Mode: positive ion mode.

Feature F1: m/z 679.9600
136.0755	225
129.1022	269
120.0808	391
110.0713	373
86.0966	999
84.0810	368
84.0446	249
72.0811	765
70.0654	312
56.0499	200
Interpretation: Small ions: 129.1022 C6H13N2O+, 120.0808 C8H10N+, 110.0713 C5H8N3+, 86.0966 C5H12N+, 84.0810 C5H10N+, 84.0446 C4H6NO+, 72.0811 C4H10N+, 70.0654 C4H8N+, 56.0499 C3H6N+. Often a marker: 120.0808 (phenylalanine immonium), 110.0713 (histidine immonium), 86.0966 (leucine or isoleucine immonium); isomers are possible. RT = 5.5 min

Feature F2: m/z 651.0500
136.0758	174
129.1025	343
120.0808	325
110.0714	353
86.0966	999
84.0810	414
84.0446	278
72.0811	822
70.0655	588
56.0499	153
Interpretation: Small ions: 136.0758 C8H10NO+, 129.1025 C6H13N2O+, 120.0808 C8H10N+, 110.0714 C5H8N3+, 86.0966 C5H12N+, 84.0810 C5H10N+, 84.0446 C4H6NO+, 72.0811 C4H10N+, 70.0655 C4H8N+, 56.0499 C3H6N+. Often a marker: 136.0758 (tyrosine immonium), 120.0808 (phenylalanine immonium), 110.0714 (histidine immonium); isomers are possible. RT = 5.5 min

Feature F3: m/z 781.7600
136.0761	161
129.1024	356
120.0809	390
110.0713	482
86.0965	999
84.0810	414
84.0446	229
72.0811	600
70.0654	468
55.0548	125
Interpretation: Small ions: 136.0761 C8H10NO+, 129.1024 C6H13N2O+, 120.0809 C8H10N+, 110.0713 C5H8N3+, 86.0965 C5H12N+, 84.0810 C5H10N+, 84.0446 C4H6NO+, 72.0811 C4H10N+, 70.0654 C4H8N+, 55.0548 C4H7+. Often a marker: 136.0761 (tyrosine immonium), 120.0809 (phenylalanine immonium), 110.0713 (histidine immonium); isomers are possible. RT = 5.5 min

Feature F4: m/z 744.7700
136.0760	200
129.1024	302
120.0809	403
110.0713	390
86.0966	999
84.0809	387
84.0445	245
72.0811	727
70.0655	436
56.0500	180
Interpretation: Small ions: 136.0760 C8H10NO+, 129.1024 C6H13N2O+, 120.0809 C8H10N+, 110.0713 C5H8N3+, 86.0966 C5H12N+, 84.0809 C5H10N+, 84.0445 C4H6NO+, 72.0811 C4H10N+, 70.0655 C4H8N+, 56.0500 C3H6N+. Often a marker: 136.0760 (tyrosine immonium), 120.0809 (phenylalanine immonium), 110.0713 (histidine immonium); isomers are possible. Tentative formulas, best first: C49H98N3O+ 0.25. RT = 5.6 min

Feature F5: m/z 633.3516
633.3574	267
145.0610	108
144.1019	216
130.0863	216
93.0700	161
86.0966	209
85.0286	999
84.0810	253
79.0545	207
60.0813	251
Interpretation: Small ions: 145.0610 C5H9N2O3+, 144.1019 C7H14NO2+, 130.0863 C6H12NO2+, 93.0700 C7H9+, 86.0966 C5H12N+, 85.0286 C4H5O2+, 84.0810 C5H10N+, 79.0545 C6H7+, 60.0813 C3H10N+. Often a marker: 86.0966 (leucine or isoleucine immonium), 85.0286 (the acylcarnitine marker), 84.0810 (lysine or pipecolate immonium); isomers are possible. RT = 5.6 min

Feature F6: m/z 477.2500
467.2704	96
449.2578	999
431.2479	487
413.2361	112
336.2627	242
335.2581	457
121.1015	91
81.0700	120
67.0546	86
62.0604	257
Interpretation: Small ions: 121.1015 C9H13+, 81.0700 C6H9+, 67.0546 C5H7+, 62.0604 C2H8NO+. Tentative formulas, best first: C25H38N2O5P+ 0.17. RT = 5.7 min

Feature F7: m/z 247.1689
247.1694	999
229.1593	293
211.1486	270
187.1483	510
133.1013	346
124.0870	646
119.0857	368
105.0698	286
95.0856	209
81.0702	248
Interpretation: The ion is C16H23O2+. (p = 1.00). RT = 5.7 min.
Peaks:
81.0702 = C6H9+
95.0856 = C7H11+
105.0698 = C8H9+
119.0857 = C9H11+
133.1013 = C10H13+
187.1483 = C14H19+ (C2H4O2 lost)
211.1486 = C16H19+ (2 H2O lost)
229.1593 = C16H21O+ (H2O lost)
247.1694 = C16H23O2+ precursor

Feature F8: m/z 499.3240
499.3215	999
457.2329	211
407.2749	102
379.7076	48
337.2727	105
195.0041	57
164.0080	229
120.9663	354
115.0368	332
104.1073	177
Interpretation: Losses from the precursor: C6H10O5 to 337.2727. Small ions: 104.1073 C5H14NO+. Often a marker: 104.1073 (choline); isomers are possible. RT = 5.9 min

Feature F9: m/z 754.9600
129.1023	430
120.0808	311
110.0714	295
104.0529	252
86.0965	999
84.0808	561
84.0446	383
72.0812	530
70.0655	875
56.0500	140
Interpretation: Small ions: 129.1023 C6H13N2O+, 120.0808 C8H10N+, 110.0714 C5H8N3+, 86.0965 C5H12N+, 84.0808 C5H10N+, 84.0446 C4H6NO+, 72.0812 C4H10N+, 70.0655 C4H8N+, 56.0500 C3H6N+. Often a marker: 120.0808 (phenylalanine immonium), 110.0714 (histidine immonium), 86.0965 (leucine or isoleucine immonium); isomers are possible. RT = 6.0 min

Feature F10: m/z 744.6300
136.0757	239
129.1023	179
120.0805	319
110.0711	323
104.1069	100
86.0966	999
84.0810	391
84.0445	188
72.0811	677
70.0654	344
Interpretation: Small ions: 136.0757 C8H10NO+, 129.1023 C6H13N2O+, 120.0805 C8H10N+, 110.0711 C5H8N3+, 104.1069 C5H14NO+, 86.0966 C5H12N+, 84.0810 C5H10N+, 84.0445 C4H6NO+, 72.0811 C4H10N+, 70.0654 C4H8N+. Often a marker: 136.0757 (tyrosine immonium), 120.0805 (phenylalanine immonium), 110.0711 (histidine immonium); isomers are possible. RT = 6.0 min

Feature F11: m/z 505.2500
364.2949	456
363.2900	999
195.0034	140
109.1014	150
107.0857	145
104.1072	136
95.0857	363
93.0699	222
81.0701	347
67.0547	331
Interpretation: Small ions: 109.1014 C8H13+, 107.0857 C8H11+, 104.1072 C5H14NO+, 95.0857 C7H11+, 93.0699 C7H9+, 81.0701 C6H9+, 67.0547 C5H7+. RT = 6.1 min

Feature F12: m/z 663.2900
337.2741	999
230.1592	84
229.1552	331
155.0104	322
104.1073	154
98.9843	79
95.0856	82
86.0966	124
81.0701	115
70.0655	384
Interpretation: Small ions: 104.1073 C5H14NO+, 95.0856 C7H11+, 86.0966 C5H12N+, 81.0701 C6H9+, 70.0655 C4H8N+. Often a marker: 104.1073 (choline), 70.0655 (proline immonium); isomers are possible. RT = 6.5 min

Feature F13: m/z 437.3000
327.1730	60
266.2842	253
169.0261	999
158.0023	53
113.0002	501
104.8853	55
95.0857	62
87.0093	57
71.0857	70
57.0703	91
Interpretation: Small ions: 95.0857 C7H11+, 71.0857 C5H11+, 57.0703 C4H9+. RT = 6.6 min

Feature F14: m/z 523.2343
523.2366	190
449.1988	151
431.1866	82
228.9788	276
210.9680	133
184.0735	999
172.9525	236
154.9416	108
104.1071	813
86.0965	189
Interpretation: Small ions: 104.1071 C5H14NO+, 86.0965 C5H12N+. Often a marker: 104.1071 (choline); isomers are possible. RT = 6.6 min

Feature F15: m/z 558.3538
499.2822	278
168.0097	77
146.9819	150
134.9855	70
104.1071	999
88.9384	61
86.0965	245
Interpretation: A weak lead: LPC 19:1, C27H54NO7P, [M+Na]+. (p = 0.50). RT = 6.8 min.
Peaks:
86.0965 = C5H12N+
104.1071 = C5H14NO+
146.9819 = C2H5NaO4P+

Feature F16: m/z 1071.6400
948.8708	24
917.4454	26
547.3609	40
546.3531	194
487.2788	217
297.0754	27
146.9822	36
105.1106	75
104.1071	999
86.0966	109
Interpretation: Small ions: 104.1071 C5H14NO+, 86.0966 C5H12N+. Often a marker: 104.1071 (choline); isomers are possible. RT = 6.9 min

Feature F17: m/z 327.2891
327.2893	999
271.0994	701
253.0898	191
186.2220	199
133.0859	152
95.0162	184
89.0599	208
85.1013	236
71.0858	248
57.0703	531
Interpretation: Tentative composition C20H39O3+. This scan alone may not settle the call. (p = 0.75). RT = 7.1 min.
Peaks:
57.0703 = C4H9+
71.0858 = C5H11+
85.1013 = C6H13+
327.2893 = C20H39O3+ precursor

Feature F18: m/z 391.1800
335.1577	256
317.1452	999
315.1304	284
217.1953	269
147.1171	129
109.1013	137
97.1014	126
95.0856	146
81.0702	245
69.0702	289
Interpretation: Small ions: 147.1171 C11H15+, 109.1013 C8H13+, 97.1014 C7H13+, 95.0856 C7H11+, 81.0702 C6H9+, 69.0702 C5H9+. Tentative formulas, best first: C19H27N4O3S+ 0.14. RT = 7.1 min

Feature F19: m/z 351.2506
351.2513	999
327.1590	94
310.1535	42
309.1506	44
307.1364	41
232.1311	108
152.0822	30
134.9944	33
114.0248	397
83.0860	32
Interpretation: The ion is C19H36NaO4+. Another ion of the same compound would help confirm this. RT = 7.1 min

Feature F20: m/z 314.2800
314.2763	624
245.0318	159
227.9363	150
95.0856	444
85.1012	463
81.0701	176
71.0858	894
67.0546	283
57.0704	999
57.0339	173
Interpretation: Small ions: 95.0856 C7H11+, 85.1012 C6H13+, 81.0701 C6H9+, 71.0858 C5H11+, 67.0546 C5H7+, 57.0704 C4H9+, 57.0339 C3H5O+. RT = 7.2 min

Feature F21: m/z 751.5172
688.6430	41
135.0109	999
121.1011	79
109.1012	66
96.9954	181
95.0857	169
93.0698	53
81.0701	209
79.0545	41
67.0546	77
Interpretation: Tentative composition C37H76NaO13+. Another ion of the same compound would help confirm this. Much of the strong signal is not assigned to this ion. RT = 7.4 min

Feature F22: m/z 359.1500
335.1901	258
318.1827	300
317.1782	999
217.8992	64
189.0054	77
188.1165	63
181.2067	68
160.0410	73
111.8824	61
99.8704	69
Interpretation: Reads as metal adduct ion. This scan alone may not settle the call. (p = 0.79). RT = 7.5 min

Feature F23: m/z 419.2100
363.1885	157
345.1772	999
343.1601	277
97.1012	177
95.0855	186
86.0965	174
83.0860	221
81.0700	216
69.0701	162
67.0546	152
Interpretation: Small ions: 97.1012 C7H13+, 95.0855 C7H11+, 86.0965 C5H12N+, 83.0860 C6H11+, 81.0700 C6H9+, 69.0701 C5H9+, 67.0546 C5H7+. Often a marker: 86.0965 (leucine or isoleucine immonium); isomers are possible. RT = 7.9 min

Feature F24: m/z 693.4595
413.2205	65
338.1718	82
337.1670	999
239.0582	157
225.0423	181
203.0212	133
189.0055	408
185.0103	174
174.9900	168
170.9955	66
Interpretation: Tentative formulas, best first: C38H66N2O7P+ 0.15. RT = 7.9 min

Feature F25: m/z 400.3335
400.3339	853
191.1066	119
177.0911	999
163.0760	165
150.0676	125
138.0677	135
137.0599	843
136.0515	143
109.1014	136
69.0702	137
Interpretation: Small ions: 109.1014 C8H13+, 69.0702 C5H9+. RT = 8.2 min

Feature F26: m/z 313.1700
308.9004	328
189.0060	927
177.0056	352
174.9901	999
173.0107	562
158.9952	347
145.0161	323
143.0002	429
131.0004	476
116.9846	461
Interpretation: No confident match or formula. RT = 8.3 min

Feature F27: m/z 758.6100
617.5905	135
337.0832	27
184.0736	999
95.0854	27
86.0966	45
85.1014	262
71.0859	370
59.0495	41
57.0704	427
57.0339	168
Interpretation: Losses from the precursor: C2H8NO4P to 617.5905. Small ions: 85.1014 C6H13+, 71.0859 C5H11+, 57.0704 C4H9+, 57.0339 C3H5O+. RT = 8.8 min

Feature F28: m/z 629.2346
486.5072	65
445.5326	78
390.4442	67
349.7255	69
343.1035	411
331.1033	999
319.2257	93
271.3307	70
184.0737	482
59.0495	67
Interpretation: Small ions: 59.0495 C3H7O+. Tentative formulas, best first: C34H38NaO10+ 0.27. RT = 8.8 min

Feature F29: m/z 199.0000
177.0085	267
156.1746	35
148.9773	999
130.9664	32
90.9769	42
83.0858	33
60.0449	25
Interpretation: Reads as inorganic or metal-containing ion. This scan alone may not settle the call. (p = 0.78). RT = 11.8 min

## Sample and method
Source: Mus musculus
MS platform: Q Exactive
Extract: methanol-water (1:1)
Method: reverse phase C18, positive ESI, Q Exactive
Project: ABX 3D Mouse Plates 1-16
Accession: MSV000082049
